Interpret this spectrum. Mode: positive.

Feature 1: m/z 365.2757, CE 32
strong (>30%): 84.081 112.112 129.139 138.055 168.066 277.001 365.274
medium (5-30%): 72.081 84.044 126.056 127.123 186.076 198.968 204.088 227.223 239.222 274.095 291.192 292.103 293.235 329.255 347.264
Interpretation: Ion formula probably C16H37N4O5+. The spectrum may be mixed. tR 0.9 min.
Peaks: 365.274 precursor; 329.255 C16H33N4O3+ (2 H2O lost); 293.235 C16H29N4O+ (H8O4 lost); 291.192 C13H27N2O5+ (C3H10N2 lost); 227.223 C12H27N4+ (C4H10O5 lost); 186.076 C8H12NO4+ (C8H25N3O lost); 168.066 C8H10NO3+ (C8H27N3O2 lost); 138.055 C7H8NO2+; 129.139 C7H17N2+; 127.123 C7H15N2+; 126.056 C6H8NO2+; 112.112 C7H14N+; 84.081 C5H10N+; 84.044 C4H6NO+; 72.081 C4H10N+

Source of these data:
Source: Homo sapiens
Mass spectrometer: Thermo Q Exactive HF-X Orbitrap
Birth outcome: Not-live birth
Material: seminal plasma
Clinical group: low semen quality
Run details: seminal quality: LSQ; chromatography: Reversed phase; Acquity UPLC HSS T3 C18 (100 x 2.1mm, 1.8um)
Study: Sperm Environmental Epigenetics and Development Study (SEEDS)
